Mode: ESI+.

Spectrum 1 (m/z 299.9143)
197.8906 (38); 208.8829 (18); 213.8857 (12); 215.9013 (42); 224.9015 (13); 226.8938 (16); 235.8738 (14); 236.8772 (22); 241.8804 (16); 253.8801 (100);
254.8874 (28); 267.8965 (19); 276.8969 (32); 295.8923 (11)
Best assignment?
Likely inorganic or metal-containing ion. Confidence 0.80. RT = 11.1 min

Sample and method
Source: Homo sapiens
Acquired on: Q Exactive
Preparation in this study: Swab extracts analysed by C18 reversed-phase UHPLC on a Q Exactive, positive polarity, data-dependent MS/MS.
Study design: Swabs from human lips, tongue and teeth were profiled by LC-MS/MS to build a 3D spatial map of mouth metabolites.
Material: mouth swab
Method: C18 RP-UHPLC, Q Exactive, positive mode
Dataset: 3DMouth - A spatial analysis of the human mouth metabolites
Tags: Human, Swab, Mouth, Teeth
Repository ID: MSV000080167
